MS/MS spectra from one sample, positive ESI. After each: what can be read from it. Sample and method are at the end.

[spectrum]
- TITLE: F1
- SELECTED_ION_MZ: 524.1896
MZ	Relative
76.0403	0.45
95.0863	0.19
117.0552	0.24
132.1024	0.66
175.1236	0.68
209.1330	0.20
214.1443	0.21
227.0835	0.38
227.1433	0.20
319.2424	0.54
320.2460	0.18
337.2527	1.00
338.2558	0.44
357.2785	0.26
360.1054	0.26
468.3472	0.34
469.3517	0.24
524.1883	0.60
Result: Likely formula C26H31NO9 ([M+Na]+, ion C26H31NNaO9+). Another ion of the same compound would help confirm this. Confidence 0.87. RT 11.1 min.

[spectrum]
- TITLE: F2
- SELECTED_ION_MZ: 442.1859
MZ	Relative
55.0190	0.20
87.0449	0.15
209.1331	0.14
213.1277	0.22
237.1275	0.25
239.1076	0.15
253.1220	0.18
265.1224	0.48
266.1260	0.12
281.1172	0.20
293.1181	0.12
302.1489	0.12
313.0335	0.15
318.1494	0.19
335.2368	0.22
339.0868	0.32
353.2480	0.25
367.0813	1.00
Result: Precursor loses C8H13NO5 to 239.1076. Best ion formula, uncertain: C24H28NO7+. Confidence 0.86. RT 11.1 min.
Ranked candidates for C24H27NO7 [M+H]+: 0.16 Platensimycin, CC12CC34C=CC(=O)C(C)(CCC(=O)Nc5c(O)ccc(C(=O)O)c5O)C3C(CC1C4)O2 | 0.06 Platencin A1, C=C1CC23C=CC(=O)C(C)(CCC(=O)Nc4c(O)ccc(C(=O)O)c4O)C2CC1CC3O | 0.78 none of these

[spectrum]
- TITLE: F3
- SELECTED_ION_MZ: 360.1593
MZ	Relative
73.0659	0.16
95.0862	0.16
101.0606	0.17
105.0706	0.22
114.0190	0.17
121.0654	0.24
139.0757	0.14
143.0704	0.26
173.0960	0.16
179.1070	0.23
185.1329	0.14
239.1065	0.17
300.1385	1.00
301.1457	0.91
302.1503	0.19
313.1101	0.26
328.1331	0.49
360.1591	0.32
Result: Precursor loses C2H4O2 to 300.1385. Best ion formula, uncertain: C23H22NO3+. Another ion of the same compound would help confirm this. Confidence 0.74. RT 11.1 min.

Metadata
Organism: Fusarium fujikuroi
Mass spectrometer: Q Exactive
Study design: Fusarium fujikuroi was grown in high- or low-nitrogen ICI medium, with or without conditioned medium from Ralstonia solanacearum GMI1000 or its ralsolamycin-deficient ΔrmyA mutant. The study asks how the bacterial lipopeptide ralsolamycin changes fungal secondary metabolite production.
Material: culture extract
Medium: low-nitrogen ICI medium (6 mM NH4NO3)
Treatment: conditioned medium of R. solanacearum ΔrmyA mutant (no ralsolamycin)
Dataset: Fusarium
